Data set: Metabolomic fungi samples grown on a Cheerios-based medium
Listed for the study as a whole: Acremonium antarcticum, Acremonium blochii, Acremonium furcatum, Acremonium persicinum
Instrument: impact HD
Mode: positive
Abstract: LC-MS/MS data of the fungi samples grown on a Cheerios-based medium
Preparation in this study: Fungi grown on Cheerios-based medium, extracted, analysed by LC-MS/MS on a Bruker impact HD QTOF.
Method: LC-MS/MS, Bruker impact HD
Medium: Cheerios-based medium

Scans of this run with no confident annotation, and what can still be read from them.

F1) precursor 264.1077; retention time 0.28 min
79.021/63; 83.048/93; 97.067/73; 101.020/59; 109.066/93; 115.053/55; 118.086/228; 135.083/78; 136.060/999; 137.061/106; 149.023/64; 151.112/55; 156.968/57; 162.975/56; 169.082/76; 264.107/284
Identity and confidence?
Candidate ion formulas, none certain: C10H18NO7+ (41% of fragment height). By mass alone: 118.086 C5H12NO2+, 115.053 C9H7+.

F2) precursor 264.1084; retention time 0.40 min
99.041/51; 109.065/67; 111.081/49; 112.024/41; 123.081/77; 125.023/46 = C6H5O3+; 128.983/53; 136.060/999 = C5H6N5+; 137.061/113; 155.000/44; 169.085/112; 182.993/44; 264.108/319 = precursor
Best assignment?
Likely formula C11H13N5O3 ([M+H]+, ion C11H14N5O3+). A better scan would help confirm this. Estimated probability 0.90.
Structure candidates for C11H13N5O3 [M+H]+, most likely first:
  Neplanocin A, Nc1ncnc2c1ncn2C1C=C(CO)C(O)C1O 0.34
  Nc1ncnc2c1ncn2C1C(O)C=C(CO)C1O 0.03
  other 0.63

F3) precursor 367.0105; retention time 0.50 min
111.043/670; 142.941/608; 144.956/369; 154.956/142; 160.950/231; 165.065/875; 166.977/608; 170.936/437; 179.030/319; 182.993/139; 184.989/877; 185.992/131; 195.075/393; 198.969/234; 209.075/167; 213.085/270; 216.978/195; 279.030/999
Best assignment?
Unassigned.

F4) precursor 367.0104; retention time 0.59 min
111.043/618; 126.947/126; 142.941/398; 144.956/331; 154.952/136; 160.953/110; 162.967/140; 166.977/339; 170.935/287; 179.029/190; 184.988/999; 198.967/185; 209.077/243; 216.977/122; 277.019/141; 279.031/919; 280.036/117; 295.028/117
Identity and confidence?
By mass alone: 111.043 C6H7O2+.

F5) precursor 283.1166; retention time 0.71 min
79.056/35; 81.068/102; 83.012/354 = C4H3O2+; 91.053/37; 97.064/75 = C6H9O+; 107.047/52; 107.088/38; 109.063/77 = C7H9O+; 111.043/999 = C6H7O2+; 112.044/82; 123.080/77 = C8H11O+; 129.054/38; 139.037/345; 153.057/33; 163.073/32; 167.070/37; 182.988/36; 205.083/40
Annotation?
Likely formula C14H18O6 ([M+H]+, ion C14H19O6+). Estimated probability 0.90.

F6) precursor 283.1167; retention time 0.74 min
81.071/71; 83.012/135 = C4H3O2+; 109.061/34; 111.042/999 = C6H7O2+; 119.084/32; 123.042/33; 123.079/24; 139.037/276 = C7H7O3+; 147.113/28; 156.994/32; 157.049/43 = C7H9O4+; 157.102/24; 163.015/31; 173.054/23; 179.104/30; 189.053/29; 197.028/31; 207.058/28
What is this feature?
Likely formula C14H18O6 ([M+H]+, ion C14H19O6+). Estimated probability 0.90.

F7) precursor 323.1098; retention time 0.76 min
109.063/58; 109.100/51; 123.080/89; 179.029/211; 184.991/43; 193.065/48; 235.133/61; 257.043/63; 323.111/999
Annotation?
By mass alone: 123.080 C8H11O+, 109.100 C8H13+.

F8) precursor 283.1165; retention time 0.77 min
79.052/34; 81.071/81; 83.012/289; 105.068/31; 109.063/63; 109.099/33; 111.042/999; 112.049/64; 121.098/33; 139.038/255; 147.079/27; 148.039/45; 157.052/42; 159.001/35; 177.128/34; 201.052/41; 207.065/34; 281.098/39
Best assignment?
The ion is C14H19O6+. A better scan would help confirm this. Much of the strong signal is not assigned to this ion.

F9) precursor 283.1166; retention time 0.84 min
81.069/33; 83.011/189; 91.052/42 = C7H7+; 105.069/33; 109.064/65 = C7H9O+; 111.043/999 = C6H7O2+; 112.046/76; 135.078/49; 139.038/187 = C7H7O3+; 142.939/70; 157.047/29; 165.048/30; 166.975/76; 179.105/36; 184.985/66; 193.047/39; 194.980/37; 195.066/31
Best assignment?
The ion is C14H19O6+. A better scan would help confirm this. Estimated probability 0.94.

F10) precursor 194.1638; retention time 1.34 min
91.050/50; 108.079/65; 111.091/683 = C6H11N2+; 112.095/46; 117.056/50; 125.105/619 = C7H13N2+; 126.113/999; 146.057/70; 149.061/46; 194.160/187
Identity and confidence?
Ion formula probably C11H20N3+. The call may need more than this one scan. Estimated probability 0.59.

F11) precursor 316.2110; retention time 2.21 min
83.010/98; 84.080/62; 95.084/48 = C7H11+; 102.090/999; 103.094/82; 105.032/130 = C7H5O+; 111.043/702 = C6H7O2+; 112.049/63; 113.060/117; 115.037/69 = C5H7O3+; 121.099/61; 123.115/255 = C9H15+; 128.104/69; 139.037/331 = C7H7O3+; 140.040/50; 141.052/163; 149.059/117 = C9H9O2+; 316.212/140 = precursor
Which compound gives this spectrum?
Ion formula probably C16H30NO5+. Estimated probability 0.86.

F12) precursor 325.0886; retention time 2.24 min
97.064/36; 111.044/32; 151.033/51; 169.046/999 = C6H10NaO4+; 170.049/59; 179.030/324 = C7H8NaO4+; 180.038/29; 197.039/31; 207.022/32; 323.111/704; 325.089/260 = precursor
What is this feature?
Likely formula C13H18O8 ([M+Na]+, ion C13H18NaO8+). Estimated probability 0.73.

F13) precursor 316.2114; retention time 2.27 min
81.070/95 = C6H9+; 95.086/60; 97.061/49; 102.090/999 = C5H12NO+; 105.031/74; 111.043/142 = C6H7O2+; 115.039/137 = C5H7O3+; 123.115/296; 128.106/158 = C7H14NO+; 129.109/54; 139.038/143 = C7H7O3+; 141.055/46; 149.058/163 = C9H9O2+; 152.044/47; 179.029/42; 259.127/32; 316.210/204 = precursor
Annotation?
Likely formula C16H29NO5 ([M+H]+, ion C16H30NO5+). Class: Fatty Acyls. Estimated probability 0.86.
Structure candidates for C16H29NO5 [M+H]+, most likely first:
  COC(=O)CCC(=O)OCCN1C(C)(C)CC(O)CC1(C)C 0.21
  COC(=O)CCC(=O)OC1CC(C)(C)N(CCO)C(C)(C)C1 (in silico) 0.06
  other 0.73

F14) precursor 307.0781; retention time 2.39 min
105.066/52; 119.084/53 = C9H11+; 151.034/200 = C6H8NaO3+; 151.075/48 = C9H11O2+; 163.073/98 = C10H11O2+; 179.030/701 = C7H8NaO4+; 180.037/59; 189.017/84; 189.059/61; 209.042/55 = C10H9O5+; 217.048/48 = C12H9O4+; 232.029/50; 305.154/171; 307.077/999 = precursor
What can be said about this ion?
Ion formula probably C13H16NaO7+. Estimated probability 0.74.

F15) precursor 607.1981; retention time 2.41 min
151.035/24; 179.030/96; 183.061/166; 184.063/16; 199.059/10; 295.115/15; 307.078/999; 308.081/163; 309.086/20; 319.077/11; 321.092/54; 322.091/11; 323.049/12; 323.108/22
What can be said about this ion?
No confident match or formula.

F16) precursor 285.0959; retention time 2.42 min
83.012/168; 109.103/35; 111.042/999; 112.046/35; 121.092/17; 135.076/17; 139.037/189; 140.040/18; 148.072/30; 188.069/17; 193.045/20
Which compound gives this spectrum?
Ion formula probably C13H17O7+. This ion alone may not settle the call. Much of the strong signal is not assigned to this ion.

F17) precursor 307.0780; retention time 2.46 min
95.050/42; 109.063/42; 124.082/48; 151.035/136 = C6H8NaO3+; 163.071/45 = C8H12NaO2+; 175.029/41; 179.031/532 = C7H8NaO4+; 180.036/42; 217.051/38; 229.073/45; 305.136/52; 307.078/999 = precursor
Best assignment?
Ion formula probably C13H16NaO7+. Estimated probability 0.71.

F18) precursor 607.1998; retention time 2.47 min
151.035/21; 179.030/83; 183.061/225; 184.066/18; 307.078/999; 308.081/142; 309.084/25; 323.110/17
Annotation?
Candidate ion formulas, none certain: C27H36NaO14+ (95% of fragment height).

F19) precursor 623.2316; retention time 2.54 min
141.052/27; 163.034/59 = C7H8NaO3+; 169.046/277 = C6H10NaO4+; 181.046/63 = C7H10NaO4+; 183.061/999 = C7H12NaO4+; 184.065/65; 309.096/34; 319.077/24; 321.096/29; 323.110/50 = C16H19O7+; 323.150/25; 337.089/106 = C16H17O8+; 393.971/36; 455.987/29; 475.996/41; 477.992/72; 540.004/156; 558.011/50
Best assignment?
Ion formula probably C28H40NaO14+. Estimated probability 0.51.

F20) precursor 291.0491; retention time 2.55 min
105.068/123; 115.053/156 = C9H7+; 131.046/122; 133.063/163; 147.043/139 = C9H7O2+; 153.017/206 = C7H5O4+; 161.058/180 = C10H9O2+; 163.036/137; 173.022/140; 175.038/161 = C10H7O3+; 181.011/160 = C8H5O5+; 189.052/314 = C11H9O3+; 199.024/211; 217.049/502; 235.022/362 = C11H7O6+; 245.043/999 = C13H9O5+; 246.046/171; 263.053/285 = C13H11O6+
Best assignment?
Likely formula C14H10O7 ([M+H]+, ion C14H11O7+). Estimated probability 0.86.

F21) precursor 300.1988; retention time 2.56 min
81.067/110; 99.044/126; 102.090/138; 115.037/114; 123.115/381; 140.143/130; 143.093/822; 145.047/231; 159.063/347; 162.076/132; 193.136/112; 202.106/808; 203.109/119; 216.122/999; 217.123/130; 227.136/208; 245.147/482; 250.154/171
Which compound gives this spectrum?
By mass alone: 140.143 C9H18N+, 123.115 C9H15+, 99.044 C5H7O2+.

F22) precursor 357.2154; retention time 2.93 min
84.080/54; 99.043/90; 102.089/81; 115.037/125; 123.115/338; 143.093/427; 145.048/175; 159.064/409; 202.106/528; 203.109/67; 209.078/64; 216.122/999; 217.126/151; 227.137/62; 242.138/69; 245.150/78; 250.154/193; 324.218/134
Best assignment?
Reads as magnesium adduct ion (MgC17H34N2O2Cl+). Estimated probability 0.51.

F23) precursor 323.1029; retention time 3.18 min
107.047/165 = C7H7O+; 120.043/737 = C7H6NO+; 132.043/456 = C8H6NO+; 134.058/689 = C8H8NO+; 135.066/999 = C8H9NO+•; 136.069/80; 146.035/98; 146.058/199 = C9H8NO+; 163.062/91; 165.064/519 = C8H9N2O2+; 173.069/853 = C10H9N2O+; 174.074/86; 189.065/462 = C10H9N2O2+; 201.064/474 = C11H9N2O2+; 257.994/153; 274.996/98; 280.098/101; 295.106/193 = C17H15N2O3+
Which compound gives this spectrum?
Likely formula C18H14N2O4 ([M+H]+, ion C18H15N2O4+). Estimated probability 0.73.
Structure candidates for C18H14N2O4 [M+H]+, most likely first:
  3,6-bis[(4-hydroxyphenyl)methylidene]piperazine-2,5-dione, O=c1[nH]c(=Cc2ccc(O)cc2)c(=O)[nH]c1=Cc1ccc(O)cc1 0.26
  3,6-bis[(3-hydroxyphenyl)methylidene]piperazine-2,5-dione, O=c1[nH]c(=Cc2cccc(O)c2)c(=O)[nH]c1=Cc1cccc(O)c1 0.04
  other 0.70

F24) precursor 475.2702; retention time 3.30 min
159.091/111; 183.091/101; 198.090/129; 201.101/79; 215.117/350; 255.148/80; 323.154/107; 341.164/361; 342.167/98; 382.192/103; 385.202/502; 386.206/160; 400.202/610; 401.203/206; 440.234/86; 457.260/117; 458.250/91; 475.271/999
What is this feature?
Unknown.

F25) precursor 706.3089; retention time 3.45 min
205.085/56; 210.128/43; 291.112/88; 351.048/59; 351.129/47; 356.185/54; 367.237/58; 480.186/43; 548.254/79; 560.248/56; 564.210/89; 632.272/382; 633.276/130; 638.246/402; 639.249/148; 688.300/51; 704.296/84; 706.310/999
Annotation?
Losses from the precursor: C6H10O4 to 560.248.
